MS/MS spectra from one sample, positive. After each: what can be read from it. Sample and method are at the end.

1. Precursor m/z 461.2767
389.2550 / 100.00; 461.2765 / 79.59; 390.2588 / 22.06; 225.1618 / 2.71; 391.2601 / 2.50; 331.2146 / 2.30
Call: [M+Na]+ of C21H42O9; a weak lead is CCCCCCOCCOCCOCCOCCOCCOCCOCCC(=O)O or something close to it. It comes off at 283 s.
Structure candidates for C21H42O9 [M+Na]+, most likely first: CCCCCCOCCOCCOCCOCCOCCOCCOCCC(=O)O, p=0.41 | CC(O)COC(C)COC(C)COC(C)COC(C)COC(C)COCCC(=O)O, p=0.08 | not listed, p=0.51

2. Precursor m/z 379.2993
379.2988 / 100.00 "precursor"; 362.2716 / 37.70 "C22H36NO3+ (NH3 lost)"; 344.2616 / 26.27 "C22H34NO2+ (H2O + NH3 lost)"; 361.2894 / 23.12 "C22H37N2O2+ (H2O lost)"; 72.0822 / 19.46 "C4H10N+"; 95.0866 / 17.13 "C7H11+"; 109.1016 / 13.38 "C8H13+"; 145.1031 / 12.71 "C11H13+"; 245.1916 / 11.42 "C17H25O+ (C5H14N2O2 lost)"; 161.1334 / 9.63 "C12H17+"; 171.1186 / 9.59 "C13H15+"; 119.0884 / 9.14; 133.1020 / 9.04 "C10H13+"; 143.0870 / 8.76 "C11H11+"; 147.0820 / 8.76 "C10H11O+"; 107.0856 / 8.74 "C8H11+"; 327.2334 / 8.52; 97.0666 / 8.40 "C6H9O+"; 345.2641 / 8.39; 159.1173 / 8.37 "C12H15+"; 194.1193 / 8.15 "C11H16NO2+ (C11H23NO lost)"; 93.0714 / 8.12 "C7H9+"; 131.0874 / 7.93 "C10H11+"; 253.1957 / 7.75 "C19H25+ (C3H14N2O3 lost)"; 91.0558 / 7.65 "C7H7+"; 135.1171 / 7.50 "C10H15+"; 147.1190 / 7.45; 227.1821 / 7.42; 363.2782 / 7.28; 152.1079 / 7.18 "C9H14NO+"; 121.1021 / 7.15 "C9H13+"; 113.0614 / 7.14 "C6H9O2+"; 203.1799 / 7.05 "C15H23+ (C7H16N2O3 lost)"; 161.0956 / 6.45 "C11H13O+"; 255.1775 / 6.29; 151.0751 / 5.94 "C9H11O2+"
Call: Best ion formula, uncertain: C22H39N2O3+. It comes off at 291 s.

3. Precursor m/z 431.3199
216.1076 / 100.00; 395.2995 / 71.78 "C27H39O2+ (2 H2O lost)"; 300.1289 / 65.82; 253.1977 / 57.28 "C19H25+ (C8H18O4 lost)"; 170.1024 / 55.52; 271.2069 / 45.53 "C19H27O+ (C8H16O3 lost)"; 159.1182 / 43.04 "C12H15+"; 211.1483 / 42.65 "C16H19+"; 95.0863 / 41.97 "C7H11+"; 414.2338 / 40.62; 293.2138 / 38.55 "C18H29O3+ (C9H14O lost)"; 173.1341 / 36.79 "C13H17+"; 369.1983 / 36.40; 147.1197 / 35.35; 270.2002 / 34.96; 137.0612 / 33.84 "C8H9O2+"; 133.1015 / 33.79 "C10H13+"; 242.1229 / 33.59; 145.1013 / 30.91 "C11H13+"; 396.2992 / 30.81; 119.0879 / 29.10; 413.3098 / 28.78 "C27H41O3+ (H2O lost)"; 197.1338 / 28.20 "C15H17+"; 254.2025 / 27.93; 157.1026 / 27.39 "C12H13+"; 199.1490 / 27.17 "C15H19+"; 171.1175 / 25.95 "C13H15+"; 213.1669 / 25.10; 151.1131 / 24.99 "C10H15O+"; 141.0924 / 24.40 "C8H13O2+"; 351.1897 / 23.49; 139.1119 / 23.33 "C9H15O+"; 185.1349 / 22.74 "C14H17+"; 121.1031 / 22.69 "C9H13+"; 221.1537 / 21.73 "C14H21O2+"; 107.0871 / 21.68 "C8H11+"
Call: Best ion formula, uncertain: C27H43O4+. It comes off at 275 s.

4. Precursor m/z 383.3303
348.2922 / 100.00 "C22H38NO2+ (H2O + NH3 lost)"; 365.3186 / 45.87 "C22H41N2O2+ (H2O lost)"; 349.2954 / 19.82; 72.0819 / 15.81 "C4H10N+"; 95.0859 / 8.61 "C7H11+"; 366.3224 / 8.58; 121.1020 / 6.51 "C9H13+"; 330.2831 / 5.65 "C22H36NO+ (2 H2O + NH3 lost)"; 133.1022 / 5.53 "C10H13+"; 109.1019 / 5.27 "C8H13+"; 93.0713 / 5.24 "C7H9+"; 119.0864 / 4.61 "C9H11+"; 81.0707 / 4.60 "C6H9+"; 161.1329 / 4.57 "C12H17+"; 147.1179 / 4.26 "C11H15+"; 231.2122 / 4.05; 107.0852 / 3.43; 135.1171 / 3.34; 175.1491 / 3.26; 91.0553 / 3.23; 149.1330 / 3.17; 98.0621 / 2.85; 105.0707 / 2.85; 350.2986 / 2.62; 217.1964 / 2.42; 163.1492 / 2.08; 278.2520 / 2.06
Call: Best ion formula, uncertain: C22H43N2O3+. This scan alone may not settle the call. It comes off at 299 s.

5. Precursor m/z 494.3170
287.1674 / 100.00 "C18H23O3+"; 312.1996 / 92.53 "C13H30NO7+ (C14H14 lost)"; 245.1557 / 86.47 "C16H21O2+"; 258.1869 / 63.67 "C17H24NO+"; 330.2104 / 48.07 "C20H28NO3+ (C7H16O4 lost)"; 313.1835 / 35.25; 304.1942 / 24.46 "C18H26NO3+ (C9H18O4 lost)"; 288.1696 / 23.34; 136.0770 / 20.32 "C8H10NO+"; 277.2180 / 19.86 "C18H29O2+"; 412.2924 / 17.90; 165.0561 / 17.25 "C9H9O3+"; 161.0609 / 17.19 "C10H9O2+"; 395.2635 / 17.14; 182.0817 / 16.65 "C9H12NO3+"; 376.2161 / 15.80 "C21H30NO5+ (C6H14O2 lost)"; 241.1614 / 15.75 "C17H21O+"; 109.1024 / 14.86 "C8H13+"; 331.2123 / 14.69; 259.1911 / 14.61; 246.1584 / 14.18; 134.0621 / 13.61; 174.0928 / 13.61 "C11H12NO+"; 159.1175 / 13.56 "C12H15+"; 430.2992 / 13.34 "C26H40NO4+ (CH2O2 + H2O lost)"; 203.0717 / 13.32 "C12H11O3+"; 394.2755 / 12.41 "C26H36NO2+ (CH8O5 lost)"; 157.0669 / 11.43 "C11H9O+"; 171.0823 / 10.88 "C12H11O+"; 299.1642 / 10.30; 151.1127 / 9.97 "C10H15O+"; 377.2181 / 9.85; 314.1872 / 9.63; 159.0800 / 9.54 "C11H11O+"; 413.2916 / 9.16 "C23H41O6+ (C4H3NO lost)"; 295.1760 / 8.82 "C13H27O7+ (C14H17N lost)"
Call: Ion C27H44NO7+, likely [M+H]+ of C27H43NO7; structure open. This scan alone may not settle the call. It comes off at 277 s.

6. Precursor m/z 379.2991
344.2614 / 100.00 "C22H34NO2+ (H2O + NH3 lost)"; 361.2879 / 90.33 "C22H37N2O2+ (H2O lost)"; 147.0814 / 50.39 "C10H11O+"; 245.1916 / 44.09 "C17H25O+ (C5H14N2O2 lost)"; 163.0766 / 41.43 "C10H11O2+"; 273.1869 / 35.67; 175.0765 / 34.06 "C11H11O2+"; 175.1127 / 29.30 "C12H15O+"; 151.0762 / 26.17 "C9H11O2+"; 161.0973 / 25.88 "C11H13O+"; 255.1761 / 23.60; 227.1811 / 21.80; 345.2643 / 21.52; 185.0974 / 19.64 "C13H13O+ (C9H26N2O2 lost)"; 135.0813 / 19.17 "C9H11O+"; 171.1180 / 18.58 "C13H15+"; 157.1021 / 18.38 "C12H13+"; 203.1077 / 17.82 "C13H15O2+ (C9H24N2O lost)"; 362.2907 / 17.40; 379.2987 / 17.32 "precursor"; 129.0708 / 17.03 "C10H9+"; 81.0708 / 16.85 "C6H9+"; 290.2137 / 16.24 "C18H28NO2+ (C4H11NO lost)"; 189.0917 / 14.49 "C12H13O2+ (C10H26N2O lost)"; 72.0817 / 13.60 "C4H10N+"; 123.1173 / 13.35 "C9H15+"; 199.1131 / 13.26 "C14H15O+ (C8H24N2O2 lost)"; 109.1021 / 13.04 "C8H13+"; 143.0857 / 12.65 "C11H11+"; 189.1281 / 12.24 "C13H17O+ (C9H22N2O2 lost)"; 206.1194 / 10.77 "C12H16NO2+ (C10H23NO lost)"; 149.0968 / 10.46 "C10H13O+"; 119.0865 / 10.05 "C9H11+"; 164.0734 / 9.69; 133.1021 / 9.52 "C10H13+"; 185.1337 / 9.48 "C14H17+ (C8H22N2O3 lost)"
Call: Best ion formula, uncertain: C22H39N2O3+. It comes off at 297 s.

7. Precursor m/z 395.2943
377.2827 / 100.00 "C22H37N2O3+ (H2O lost)"; 359.2730 / 91.70 "C22H35N2O2+ (2 H2O lost)"; 330.2450 / 89.40 "C21H32NO2+ (CH7NO2 lost)"; 163.0765 / 61.72 "C10H11O2+"; 245.1915 / 60.35 "C17H25O+ (C5H14N2O3 lost)"; 147.0817 / 57.18 "C10H11O+"; 273.1874 / 46.41; 360.2580 / 45.19 "C22H34NO3+ (H2O + NH3 lost)"; 175.0764 / 38.18 "C11H11O2+"; 151.0761 / 34.40 "C9H11O2+"; 255.1764 / 32.32; 161.0974 / 29.69 "C11H13O+"; 175.1124 / 28.47 "C12H15O+"; 227.1811 / 28.00; 135.0816 / 27.32 "C9H11O+"; 203.1078 / 26.46 "C13H15O2+ (C9H24N2O2 lost)"; 331.2470 / 23.30; 185.0974 / 21.55 "C13H13O+"; 70.0663 / 20.87 "C4H8N+"; 157.1017 / 20.35 "C12H13+"; 81.0712 / 19.89 "C6H9+"; 109.1023 / 18.54 "C8H13+"; 119.0863 / 17.52 "C9H11+"; 129.0710 / 17.41 "C10H9+"; 378.2859 / 17.05; 189.0925 / 16.10 "C12H13O2+"; 105.0703 / 14.69 "C8H9+"; 123.1181 / 14.59 "C9H15+"; 395.2922 / 14.58 "precursor"; 171.1185 / 14.39 "C13H15+"; 165.0916 / 13.83 "C10H13O2+"; 88.0762 / 13.78 "C4H10NO+"; 247.2074 / 13.18 "C17H27O+ (C5H12N2O3 lost)"; 131.0864 / 12.33 "C10H11+"; 145.1016 / 11.90 "C11H13+"; 91.0540 / 11.72 "C7H7+"
Call: Best ion formula, uncertain: C22H39N2O4+. This scan alone may not settle the call. It comes off at 291 s.

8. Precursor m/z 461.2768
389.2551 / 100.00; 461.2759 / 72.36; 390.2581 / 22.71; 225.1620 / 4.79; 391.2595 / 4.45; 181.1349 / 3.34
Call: Ion C21H42NaO9+, likely [M+Na]+ of C21H42O9; structure open. This scan alone may not settle the call. It comes off at 285 s.
Structure candidates for C21H42O9 [M+Na]+, most likely first: CCCCCCOCCOCCOCCOCCOCCOCCOCCC(=O)O, p=0.29 | CC(O)COC(C)COC(C)COC(C)COC(C)COC(C)COCCC(=O)O, p=0.06 | not listed, p=0.65

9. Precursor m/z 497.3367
149.0962 / 100.00 "C10H13O+"; 131.0711 / 95.75 "C6H11O3+"; 189.1290 / 40.50 "C13H17O+"; 103.0758 / 38.18 "C5H11O2+"; 226.1831 / 15.92; 355.2649 / 15.36; 175.1137 / 13.02 "C12H15O+"; 132.0738 / 12.94; 121.1018 / 12.73 "C9H13+"; 147.1174 / 11.87 "C11H15+"; 448.2480 / 11.87; 117.0908 / 11.43 "C6H13O2+"; 161.1352 / 11.43; 495.2546 / 10.74; 267.1247 / 10.61 "C14H19O5+"; 123.0410 / 10.18; 287.0556 / 9.01; 150.1026 / 8.93; 203.1458 / 8.93; 109.0657 / 8.84 "C7H9O+"; 123.1160 / 8.76 "C9H15+"; 495.1335 / 8.67; 429.2384 / 8.54; 447.2492 / 8.45; 197.0800 / 8.24 "C10H13O4+"; 466.2599 / 8.07; 237.1112 / 7.94 "C13H17O4+"; 235.1384 / 7.68; 193.1234 / 7.42 "C12H17O2+"; 240.1986 / 7.20; 339.2695 / 6.95; 215.1445 / 6.90 "C15H19O+"; 495.2918 / 6.90; 109.1033 / 6.56; 159.1168 / 6.47 "C12H15+"; 441.3388 / 6.47
Call: Ion C24H49O10+, likely [M+H]+ of C24H48O10; structure open. Another ion of the same compound would help confirm this. It comes off at 305 s.

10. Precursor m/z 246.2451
246.2440 / 100.00 "precursor"; 228.2350 / 19.15 "C14H30NO+ (H2O lost)"; 88.0775 / 12.40; 109.0645 / 11.95; 106.0862 / 7.42; 102.0920 / 6.48; 151.1138 / 6.14; 119.0863 / 5.76; 70.0655 / 5.42; 121.0989 / 5.15; 169.0983 / 5.04; 129.0691 / 4.87; 117.0717 / 4.32
Call: The ion is C14H32NO2+. This scan alone may not settle the call. It comes off at 280 s.

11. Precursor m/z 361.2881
341.2498 / 100.00; 171.1169 / 45.39 "C13H15+ (C9H22N2O2 lost)"; 199.1486 / 37.23 "C15H19+ (C7H18N2O2 lost)"; 213.1659 / 30.40 "C16H21+ (C6H16N2O2 lost)"; 159.1178 / 28.71 "C12H15+"; 342.2542 / 28.71; 281.2261 / 27.95 "C21H29+ (CH8N2O2 lost)"; 344.2613 / 24.98 "C22H34NO2+ (NH3 lost)"; 143.0866 / 23.44 "C11H11+"; 323.2389 / 23.14; 185.1323 / 22.69 "C14H17+ (C8H20N2O2 lost)"; 173.1338 / 22.39 "C13H17+ (C9H20N2O2 lost)"; 119.0865 / 21.83 "C9H11+"; 213.1292 / 21.79; 157.1013 / 19.40 "C12H13+"; 135.1183 / 18.84 "C10H15+"; 227.1822 / 18.69 "C17H23+ (C5H14N2O2 lost)"; 361.2875 / 18.29 "precursor"; 145.1021 / 17.87 "C11H13+"; 147.1172 / 17.69 "C11H15+"; 95.0861 / 17.38 "C7H11+"; 231.1396 / 17.09 "C15H19O2+ (C7H18N2 lost)"; 151.0752 / 16.60 "C9H11O2+"; 131.0872 / 16.53 "C10H11+"; 133.1032 / 16.53 "C10H13+"; 239.1814 / 16.53; 161.1348 / 16.19; 197.1333 / 15.84 "C15H17+ (C7H20N2O2 lost)"; 245.1905 / 15.66 "C17H25O+ (C5H12N2O lost)"; 254.2026 / 15.44; 107.0871 / 14.58 "C8H11+"; 259.1735 / 14.17; 175.0763 / 13.72 "C11H11O2+ (C11H26N2 lost)"; 189.1295 / 13.50 "C13H17O+ (C9H20N2O lost)"; 93.0711 / 12.98 "C7H9+"; 147.0833 / 12.41
Call: Best ion formula, uncertain: C22H37N2O2+. This scan alone may not settle the call. It comes off at 298 s.

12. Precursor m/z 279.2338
81.0709 / 100.00 "C6H9+ (C12H22O2 lost)"; 95.0866 / 96.58 "C7H11+ (C11H20O2 lost)"; 67.0554 / 33.45 "C5H7+"; 79.0553 / 30.05 "C6H7+"; 107.0866 / 23.49 "C8H11+ (C10H20O2 lost)"; 109.1020 / 23.11 "C8H13+ (C10H18O2 lost)"; 131.0869 / 18.33 "C10H11+ (C8H20O2 lost)"; 93.0708 / 17.48 "C7H9+ (C11H22O2 lost)"; 121.1023 / 14.84 "C9H13+ (C9H18O2 lost)"; 137.1319 / 11.92 "C10H17+ (C8H14O2 lost)"; 91.0536 / 11.48 "C7H7+ (C11H24O2 lost)"; 123.1187 / 10.42 "C9H15+ (C9H16O2 lost)"; 149.1315 / 8.55 "C11H17+ (C7H14O2 lost)"; 135.1193 / 8.32; 105.0703 / 8.14 "C8H9+ (C10H22O2 lost)"; 119.0867 / 7.44 "C9H11+ (C9H20O2 lost)"; 96.0907 / 6.68; 173.1334 / 6.35; 279.2302 / 6.15 "precursor"; 149.1001 / 6.06; 135.0814 / 5.97 "C9H11O+ (C9H20O lost)"; 147.1145 / 5.86; 159.1181 / 5.74; 97.0654 / 5.65 "C6H9O+ (C12H22O lost)"; 137.0992 / 5.51; 123.0802 / 5.39 "C8H11O+ (C10H20O lost)"; 133.1028 / 5.39 "C10H13+ (C8H18O2 lost)"; 145.1018 / 5.30 "C11H13+ (C7H18O2 lost)"; 83.0866 / 4.54 "C6H11+ (C12H20O2 lost)"; 82.0757 / 3.95; 174.1376 / 3.57; 163.1502 / 3.34; 85.0660 / 3.31; 161.1306 / 3.31; 117.0698 / 3.13; 191.1429 / 3.13
Call: Likely the lipid FA 18:3 (C18H30O2, [M+H]+). It comes off at 307 s.

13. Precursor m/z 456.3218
389.2545 / 100.00 "C20H37O7+ (CH9NO2 lost)"; 131.0710 / 21.03 "C6H11O3+"; 454.3299 / 10.49; 103.0766 / 6.81 "C5H11O2+"; 156.0777 / 4.68; 110.0698 / 4.25; 351.1920 / 3.26; 299.0313 / 2.99; 181.0835 / 2.65; 333.1772 / 2.20; 408.3218 / 2.06
Call: Best ion formula, uncertain: C21H46NO9+. This scan alone may not settle the call. It comes off at 284 s.

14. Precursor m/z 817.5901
355.2665 / 100.00 "C24H35O2+"; 373.2770 / 57.96 "C24H37O3+"; 356.2697 / 27.08; 374.2807 / 16.39; 337.2556 / 13.78; 159.1177 / 5.36 "C12H15+"; 391.2878 / 4.03 "C24H39O4+"; 338.2592 / 3.84; 357.2733 / 3.75; 319.2455 / 3.22; 161.1335 / 3.09; 343.2661 / 2.42; 313.2197 / 2.17; 375.2829 / 2.16
Call: Best ion formula, uncertain: C48H81O10+. This scan alone may not settle the call. It comes off at 297 s.
Structure candidates for C24H40O5 [2M+H]+, most likely first: Muricholic acid, CC(CCC(=O)O)C1CCC2C3C(O)C(O)C4CC(O)CCC4(C)C3CCC12C, p=0.30 | CC(CCC(=O)O)C1CCC2C3C(O)CC4CC(O)CCC4(C)C3C(O)CC12C, p=0.06 | not listed, p=0.64

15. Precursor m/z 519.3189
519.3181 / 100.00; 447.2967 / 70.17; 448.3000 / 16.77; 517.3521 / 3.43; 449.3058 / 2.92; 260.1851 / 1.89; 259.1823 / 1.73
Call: Ion C24H48NaO10+, likely [M+Na]+ of C24H48O10; structure open. Likely class: Carboxylic acids and derivatives. It comes off at 304 s.
Structure candidates for C24H48O10 [M+Na]+, most likely first: CC(O)COC(C)COC(C)COC(C)COC(C)COC(C)COC(C)COCCC(=O)O, p=0.22 | CC(O)COC(C)COC(C)COC(C)COC(C)COC(C)COC(C)COC(C)C(=O)O (in silico), p=0.04 | CCCCCCCOCCOCCOCCOCCOCCOCCOCCOCCC(=O)O, p=0.03 | CC(CO)OCC(C)OCC(C)OCC(C)OCC(C)OCC(C)OCC(C)OCCC(=O)O (in silico), p=0.03 | not listed, p=0.68

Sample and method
Sample origin: Mus musculus
MS platform: maXis
Preparation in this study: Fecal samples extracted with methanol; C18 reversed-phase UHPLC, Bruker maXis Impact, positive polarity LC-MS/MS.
Material: feces
Method: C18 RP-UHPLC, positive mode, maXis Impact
Extract: methanol
Study: SEED Mouse Fecal
